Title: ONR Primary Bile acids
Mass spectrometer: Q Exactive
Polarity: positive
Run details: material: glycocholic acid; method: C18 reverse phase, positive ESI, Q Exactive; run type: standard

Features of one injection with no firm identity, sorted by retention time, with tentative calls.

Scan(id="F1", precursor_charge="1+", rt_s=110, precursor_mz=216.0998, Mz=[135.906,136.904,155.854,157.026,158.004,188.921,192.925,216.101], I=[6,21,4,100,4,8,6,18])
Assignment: C11H15NNaO2+; most likely C11H15NO2 as [M+Na]+. No structure assigned. (p = 0.71).
Peaks:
157.026 = C8H6NaO2+
216.101 = precursor

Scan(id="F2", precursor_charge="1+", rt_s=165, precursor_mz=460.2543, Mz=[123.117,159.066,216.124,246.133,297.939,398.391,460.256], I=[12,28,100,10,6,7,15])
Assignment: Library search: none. No confident formula.

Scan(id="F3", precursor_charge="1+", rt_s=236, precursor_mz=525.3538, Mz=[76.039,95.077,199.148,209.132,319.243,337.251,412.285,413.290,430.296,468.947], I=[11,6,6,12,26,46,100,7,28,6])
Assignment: C28H49N2O7+; most likely C28H45NO7 as [M+NH4]+. No structure assigned. Likely class: Steroids and steroid derivatives. (p = 0.88).
Peaks:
76.039 = C2H6NO2+
199.148 = C15H19+
209.132 = C16H17+
412.285 = C26H38NO3+
430.296 = C26H40NO4+
Candidates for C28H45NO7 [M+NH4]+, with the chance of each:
0.09 CC(=O)OC1CCC2(C)C(C1)CC(O)C1C2CC(O)C2(C)C(C(C)CCC(=O)NCC(=O)O)CCC12 (in silico)
0.04 CC(=O)OC1CC2C(C(O)CC3CC(O)CCC32C)C2CCC(C(C)CCC(=O)NCC(=O)O)C12C (in silico)
0.04 CC(=O)OC1CC2CC(O)CCC2(C)C2CC(O)C3(C)C(C(C)CCC(=O)NCC(=O)O)CCC3C12 (in silico)
0.83 something else

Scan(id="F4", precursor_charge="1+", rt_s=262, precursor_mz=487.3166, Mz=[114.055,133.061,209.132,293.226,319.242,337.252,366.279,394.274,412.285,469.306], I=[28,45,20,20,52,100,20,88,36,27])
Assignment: [M+H-2H2O]+ of C28H46N2O7; probably CC(CCC(=O)NCC(=O)NCC(=O)O)C1CCC2C3C(O)CC4CC(O)CCC4(C)C3CC(O)C12C or a near isomer. Likely class: Steroids and steroid derivatives. (p = 0.85).
Peaks:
114.055 = C5H8NO2+
133.061 = C4H9N2O3+
209.132 = C16H17+
293.226 = C22H29+
319.242 = C24H31+
337.252 = C24H33O+
366.279 = C25H36NO+
394.274 = C26H36NO2+
412.285 = C26H38NO3+
469.306 = C28H41N2O4+
Candidates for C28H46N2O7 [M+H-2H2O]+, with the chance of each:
0.47 CC(CCC(=O)NCC(=O)NCC(=O)O)C1CCC2C3C(O)CC4CC(O)CCC4(C)C3CC(O)C12C
0.10 CC(CCC(=O)NCC(=O)O)C1CCC2C3C(O)CC4CC(O)CCC4(C)C3CC(NCC(=O)O)C12C
0.43 something else

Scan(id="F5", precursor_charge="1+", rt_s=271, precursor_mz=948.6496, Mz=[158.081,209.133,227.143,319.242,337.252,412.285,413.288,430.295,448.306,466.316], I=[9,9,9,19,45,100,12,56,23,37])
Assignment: [2M+NH4]+ of C26H43NO6; best candidate, uncertain: glycocholic acid, CC(CCC(=O)NCC(=O)O)C1CCC2C3C(O)CC4CC(O)CCC4(C)C3CC(O)C12C. Another ion of the same compound would help confirm this. (p = 0.59).
Peaks:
158.081 = C7H12NO3+
209.133 = C16H17+
227.143 = C16H19O+
319.242 = C24H31+
337.252 = C24H33O+
412.285 = C26H38NO3+
430.295 = C26H40NO4+
448.306 = C26H42NO5+
466.316 = C26H44NO6+

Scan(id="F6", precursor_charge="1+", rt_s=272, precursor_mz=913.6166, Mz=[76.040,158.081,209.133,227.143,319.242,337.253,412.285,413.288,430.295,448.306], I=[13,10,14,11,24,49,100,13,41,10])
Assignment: [M+H]+ of C52H84N2O11; a weak lead is CC(CCC(=O)NCC(=O)OC1CCC2(C)C(C1)CC(O)C1C2CC(O)C2(C)C(C(C)CCC(=O)NCC(=O)O)CCC12)C1CCC2C3C(O)CC4CC(O)CCC4(C)C3CC(O)C12C or something close to it. (p = 0.52).
Peaks:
76.040 = C2H6NO2+
158.081 = C7H12NO3+
209.133 = C16H17+
227.143 = C16H19O+
319.242 = C24H31+
337.253 = C24H33O+
412.285 = C26H38NO3+
430.295 = C26H40NO4+
448.306 = C26H42NO5+
Candidates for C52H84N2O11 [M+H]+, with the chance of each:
0.37 CC(CCC(=O)NCC(=O)OC1CCC2(C)C(C1)CC(O)C1C2CC(O)C2(C)C(C(C)CCC(=O)NCC(=O)O)CCC12)C1CCC2C3C(O)CC4CC(O)CCC4(C)C3CC(O)C12C
0.63 something else

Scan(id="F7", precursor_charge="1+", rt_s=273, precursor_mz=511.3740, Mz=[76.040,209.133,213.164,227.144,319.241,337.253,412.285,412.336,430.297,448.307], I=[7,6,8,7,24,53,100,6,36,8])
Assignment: C28H51N2O6+; most likely C28H47NO6 as [M+NH4]+. No structure assigned.

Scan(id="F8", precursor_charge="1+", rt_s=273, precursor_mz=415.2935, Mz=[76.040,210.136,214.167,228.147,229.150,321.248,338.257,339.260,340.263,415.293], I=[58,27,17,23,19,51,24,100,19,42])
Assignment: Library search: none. No confident formula.

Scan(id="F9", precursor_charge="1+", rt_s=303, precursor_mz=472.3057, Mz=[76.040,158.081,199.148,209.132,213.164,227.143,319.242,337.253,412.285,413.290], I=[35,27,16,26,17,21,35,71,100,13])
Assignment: C28H42NO5+; most likely C28H45NO7 as [M+H-2H2O]+. No structure assigned. Likely class: Steroids and steroid derivatives. (p = 0.81).
Peaks:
76.040 = C2H6NO2+
158.081 = C7H12NO3+
199.148 = C15H19+
209.132 = C16H17+
213.164 = C16H21+
227.143 = C16H19O+
319.242 = C24H31+
337.253 = C24H33O+
412.285 = C26H38NO3+

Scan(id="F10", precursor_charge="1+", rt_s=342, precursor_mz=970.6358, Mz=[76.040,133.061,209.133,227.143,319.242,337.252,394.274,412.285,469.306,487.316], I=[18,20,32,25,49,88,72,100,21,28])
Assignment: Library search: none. No confident formula.

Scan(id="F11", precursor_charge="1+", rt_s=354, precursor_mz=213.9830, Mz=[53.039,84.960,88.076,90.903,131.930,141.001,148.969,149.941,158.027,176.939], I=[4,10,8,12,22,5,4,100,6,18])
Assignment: Reads as inorganic or metal-containing ion. (p = 0.80)

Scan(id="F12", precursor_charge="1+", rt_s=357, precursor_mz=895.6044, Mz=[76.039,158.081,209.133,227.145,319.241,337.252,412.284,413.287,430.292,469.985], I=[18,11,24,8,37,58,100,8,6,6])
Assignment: Best ion formula, uncertain: C52H83N2O10+. (p = 0.65).
Peaks:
76.039 = C2H6NO2+
158.081 = C7H12NO3+
209.133 = C16H17+
319.241 = C24H31+
337.252 = C24H33O+
412.284 = C26H38NO3+
Candidates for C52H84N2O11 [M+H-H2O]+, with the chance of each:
0.29 CC(CCC(=O)NCC(=O)OC1CCC2(C)C(C1)CC(O)C1C2CC(O)C2(C)C(C(C)CCC(=O)NCC(=O)O)CCC12)C1CCC2C3C(O)CC4CC(O)CCC4(C)C3CC(O)C12C
0.71 something else

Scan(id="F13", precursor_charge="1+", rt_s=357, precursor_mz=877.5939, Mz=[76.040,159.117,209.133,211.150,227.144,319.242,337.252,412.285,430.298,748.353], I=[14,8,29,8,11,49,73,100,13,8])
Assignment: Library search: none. No confident formula.

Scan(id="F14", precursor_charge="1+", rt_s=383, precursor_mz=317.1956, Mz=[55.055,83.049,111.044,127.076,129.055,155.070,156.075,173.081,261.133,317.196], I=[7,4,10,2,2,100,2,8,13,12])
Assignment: Best ion formula, uncertain: C16H29O6+. (p = 0.81).
Peaks:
55.055 = C4H7+
83.049 = C5H7O+
111.044 = C6H7O2+
155.070 = C8H11O3+
173.081 = C8H13O4+
261.133 = C12H21O6+
317.196 = precursor
Candidates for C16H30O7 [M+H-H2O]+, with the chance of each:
0.18 6-[2-[2-(2-butoxyethoxy)ethoxy]ethoxy]-6-oxohexanoic acid, CCCCOCCOCCOCCOC(=O)CCCCC(=O)O
0.06 CCCCOCCOCCOC(=O)CCCCC(=O)OCCO (in silico)
0.76 something else

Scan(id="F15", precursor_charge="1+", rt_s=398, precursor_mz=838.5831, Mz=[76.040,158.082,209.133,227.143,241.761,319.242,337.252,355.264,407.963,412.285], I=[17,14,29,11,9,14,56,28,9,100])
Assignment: Best ion formula, uncertain: C50H80NO9+. Another ion of the same compound would help confirm this. (p = 0.69).
Peaks:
76.040 = C2H6NO2+
158.082 = C7H12NO3+
209.133 = C16H17+
227.143 = C16H19O+
319.242 = C24H31+
337.252 = C24H33O+
355.264 = C24H35O2+
412.285 = C26H38NO3+

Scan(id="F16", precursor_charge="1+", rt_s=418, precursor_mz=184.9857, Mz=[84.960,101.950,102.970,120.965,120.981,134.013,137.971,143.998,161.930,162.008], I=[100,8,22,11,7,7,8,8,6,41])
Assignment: Reads as inorganic or metal-containing ion. (p = 0.80)

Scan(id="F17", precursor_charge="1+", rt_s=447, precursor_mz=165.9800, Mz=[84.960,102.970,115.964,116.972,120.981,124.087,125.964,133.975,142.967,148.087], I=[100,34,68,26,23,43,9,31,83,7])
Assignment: Reads as inorganic or metal-containing ion. (p = 0.80)

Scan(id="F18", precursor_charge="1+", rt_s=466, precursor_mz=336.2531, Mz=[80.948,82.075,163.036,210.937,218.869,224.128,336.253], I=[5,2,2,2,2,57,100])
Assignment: Best ion formula, uncertain: C20H34NO3+. (p = 0.85).
Peaks:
224.128 = C12H18NO3+
336.253 = precursor

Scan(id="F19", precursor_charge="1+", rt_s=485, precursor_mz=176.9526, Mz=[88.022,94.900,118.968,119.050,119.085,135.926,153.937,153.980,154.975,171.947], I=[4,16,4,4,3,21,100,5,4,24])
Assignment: Reads as inorganic or metal-containing ion. (p = 0.80)

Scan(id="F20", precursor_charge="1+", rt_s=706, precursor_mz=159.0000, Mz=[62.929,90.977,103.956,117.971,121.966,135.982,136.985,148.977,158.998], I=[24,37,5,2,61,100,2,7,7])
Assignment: Reads as inorganic or metal-containing ion. (p = 0.80)
